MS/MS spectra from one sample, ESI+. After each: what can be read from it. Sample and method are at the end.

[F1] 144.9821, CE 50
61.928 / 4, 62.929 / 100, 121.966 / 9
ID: Likely inorganic or metal-containing ion.

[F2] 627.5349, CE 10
203.179 / 5 = C15H23+, 269.226 / 4 = C20H29+, 341.305 / 39 = C21H41O3+, 342.308 / 4, 627.534 / 100 = C41H71O4+ precursor
ID: Ion formula probably C41H71O4+.

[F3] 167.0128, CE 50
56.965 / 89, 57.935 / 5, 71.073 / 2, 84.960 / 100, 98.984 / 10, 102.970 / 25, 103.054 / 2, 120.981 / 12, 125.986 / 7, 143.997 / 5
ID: Probably not a sample metabolite as such: calcium adduct ion, CaC5H7N2O2+.

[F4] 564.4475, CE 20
89.060 / 3, 104.107 / 4, 133.086 / 3, 184.073 / 5, 309.279 / 100 = C20H37O2+, 310.282 / 11, 547.420 / 3, 564.440 / 3
ID: Likely CCCCCCCCC=CCCCCCCCC(=O)OCCOCCOCCOCCOCCOCCO or a close isomer (C30H58O8, [M+NH4]+).
Candidates for C30H58O8 [M+NH4]+, with the chance of each: CCCCCCCCC=CCCCCCCCC(=O)OCCOCCOCCOCCOCCOCCO (0.73) | other (0.27)

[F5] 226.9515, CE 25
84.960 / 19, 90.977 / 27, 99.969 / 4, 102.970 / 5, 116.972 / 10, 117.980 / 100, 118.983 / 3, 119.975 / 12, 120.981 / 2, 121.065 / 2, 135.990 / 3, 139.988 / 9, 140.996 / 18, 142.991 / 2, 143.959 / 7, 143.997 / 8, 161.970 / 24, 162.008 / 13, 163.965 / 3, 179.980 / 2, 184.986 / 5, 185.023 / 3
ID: Likely inorganic or metal-containing ion.

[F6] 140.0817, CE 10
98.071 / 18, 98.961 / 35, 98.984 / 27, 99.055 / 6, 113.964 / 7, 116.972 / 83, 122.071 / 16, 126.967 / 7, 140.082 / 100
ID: Likely formula C6H9N3O ([M+H]+, ion C6H10N3O+).

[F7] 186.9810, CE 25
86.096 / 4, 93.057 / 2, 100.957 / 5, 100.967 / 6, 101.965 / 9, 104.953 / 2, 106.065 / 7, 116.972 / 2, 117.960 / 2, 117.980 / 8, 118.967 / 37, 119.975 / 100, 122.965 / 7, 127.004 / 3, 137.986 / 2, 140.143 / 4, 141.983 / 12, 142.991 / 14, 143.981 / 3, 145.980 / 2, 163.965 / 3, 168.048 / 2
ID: Likely inorganic or metal-containing ion.

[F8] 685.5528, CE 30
184.074 / 5, 317.209 / 100 = C18H30NaO3+, 318.212 / 10, 685.552 / 33 = C45H74NaO3+ precursor
ID: Likely the lipid CE 18:3;O (C45H74O3, [M+Na]+).

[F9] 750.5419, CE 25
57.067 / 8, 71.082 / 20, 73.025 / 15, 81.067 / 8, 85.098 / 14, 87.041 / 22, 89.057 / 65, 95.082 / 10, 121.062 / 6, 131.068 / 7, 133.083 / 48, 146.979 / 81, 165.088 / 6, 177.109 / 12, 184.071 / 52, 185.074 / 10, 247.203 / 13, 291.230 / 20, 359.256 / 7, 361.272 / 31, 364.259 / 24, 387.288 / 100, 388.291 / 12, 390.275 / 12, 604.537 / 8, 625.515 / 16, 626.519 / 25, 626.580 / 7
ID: Ion formula C43H77NO7P+; adduct and structure open. This scan alone may not settle the call.

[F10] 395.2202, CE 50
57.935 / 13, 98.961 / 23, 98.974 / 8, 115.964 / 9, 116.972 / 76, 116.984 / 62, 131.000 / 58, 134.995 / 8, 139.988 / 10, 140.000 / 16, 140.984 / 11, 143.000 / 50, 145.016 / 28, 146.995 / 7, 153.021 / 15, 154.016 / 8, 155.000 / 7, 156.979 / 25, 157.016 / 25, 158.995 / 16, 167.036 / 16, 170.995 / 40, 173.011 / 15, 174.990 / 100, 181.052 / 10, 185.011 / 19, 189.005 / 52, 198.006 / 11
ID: Probably not a sample metabolite as such: calcium adduct ion, CaC17H36N2O4Na+.

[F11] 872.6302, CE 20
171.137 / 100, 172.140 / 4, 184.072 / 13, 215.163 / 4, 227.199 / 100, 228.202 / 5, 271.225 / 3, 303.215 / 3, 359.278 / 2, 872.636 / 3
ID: Ion formula C44H90NO15+; adduct and structure open.

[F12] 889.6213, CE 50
57.066 / 5, 67.050 / 2, 69.066 / 2, 71.069 / 3, 71.082 / 3, 81.066 / 3, 85.097 / 2, 86.093 / 12, 87.040 / 2, 91.051 / 2, 95.082 / 4, 98.980 / 2, 104.103 / 2, 111.038 / 2, 124.996 / 6, 146.978 / 2, 184.070 / 12, 227.197 / 7, 228.201 / 4, 236.171 / 2, 271.148 / 2, 283.260 / 6, 489.265 / 6, 601.390 / 2, 645.417 / 6 = C32H62NaO11+, 689.443 / 60 = C34H66NaO12+, 690.447 / 7, 889.622 / 100 = C46H90NaO14+ precursor
ID: Ion formula probably C46H90NaO14+. This spectrum alone may not be enough to confirm it.
Candidates for C46H90O14 [M+Na]+, with the chance of each: CCCCCCCCCCCC(=O)OCCOCCOCCOCCOCCOCCOCCOCCOCCOCCOCCOC(=O)CCCCCCCCCCC (0.30) | other (0.70)

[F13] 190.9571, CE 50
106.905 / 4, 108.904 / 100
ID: Likely inorganic or metal-containing ion.

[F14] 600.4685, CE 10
87.044 / 5 = C4H7O2+, 131.070 / 4 = C6H11O3+, 133.085 / 3 = C6H13O3+, 175.096 / 4 = C8H15O4+, 415.254 / 34 = C18H39O10+ loss of C12H27N, 559.368 / 1, 583.441 / 4 = C30H63O10+ loss of NH3, 600.467 / 100 = C30H66NO10+ precursor
ID: Likely Polidocanol, CCCCCCCCCCCCOCCOCCOCCOCCOCCOCCOCCOCCOCCO or a close isomer (C30H62O10, [M+NH4]+).
Candidates for C30H62O10 [M+NH4]+, with the chance of each: Polidocanol, CCCCCCCCCCCCOCCOCCOCCOCCOCCOCCOCCOCCOCCO (0.81) | other (0.19)

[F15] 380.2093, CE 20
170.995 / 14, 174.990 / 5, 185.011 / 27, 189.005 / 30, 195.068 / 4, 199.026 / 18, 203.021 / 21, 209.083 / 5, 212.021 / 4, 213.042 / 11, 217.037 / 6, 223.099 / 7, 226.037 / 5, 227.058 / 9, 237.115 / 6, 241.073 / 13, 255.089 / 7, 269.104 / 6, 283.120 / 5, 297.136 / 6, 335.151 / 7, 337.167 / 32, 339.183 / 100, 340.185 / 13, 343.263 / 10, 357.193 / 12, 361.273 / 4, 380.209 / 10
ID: Likely metal adduct ion. This scan alone may not settle the call.

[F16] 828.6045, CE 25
171.138 / 96 = C10H19O2+, 172.141 / 4, 184.073 / 20 = C9H12O4+•, 215.164 / 2, 227.201 / 100 = C14H27O2+, 228.204 / 6
ID: Likely formula C42H82O14 ([M+NH4]+, ion C42H86NO14+).
Candidates for C42H82O14 [M+NH4]+, with the chance of each: CCCCCCCCCCCC(=O)OCCOCCOCCOCCOCCOCCOCCOCCOCCOCCOCCOC(=O)CCCCCCC (0.50) | CCCCCCCCCCCC(=O)OCCOCCOCCOCCOCCOCCOCCOCCOCCOCCOCCOC(=O)C(CC)CCCC (0.10) | other (0.40)

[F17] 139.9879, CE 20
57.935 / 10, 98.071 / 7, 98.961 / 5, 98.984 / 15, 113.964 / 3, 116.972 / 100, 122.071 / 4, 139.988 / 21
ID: Likely inorganic or metal-containing ion.

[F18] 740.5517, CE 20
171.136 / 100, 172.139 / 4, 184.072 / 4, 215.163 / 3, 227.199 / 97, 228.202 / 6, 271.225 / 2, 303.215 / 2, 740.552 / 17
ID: Ion formula probably C38H78NO12+.

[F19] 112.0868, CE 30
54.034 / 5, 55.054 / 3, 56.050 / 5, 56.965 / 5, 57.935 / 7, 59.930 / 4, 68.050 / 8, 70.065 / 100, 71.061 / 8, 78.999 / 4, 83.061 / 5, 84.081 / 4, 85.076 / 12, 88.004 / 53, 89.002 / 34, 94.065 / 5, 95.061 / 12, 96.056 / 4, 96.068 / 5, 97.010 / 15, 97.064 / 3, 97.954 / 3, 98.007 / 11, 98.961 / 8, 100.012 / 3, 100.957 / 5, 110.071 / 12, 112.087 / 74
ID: Ion formula C5H10N3+; adduct and structure open. Another ion of the same compound would help confirm this.

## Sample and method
Study organism: Homo sapiens
Dataset: Recurrent unidentified spectra of human plasma (consensus spectra)
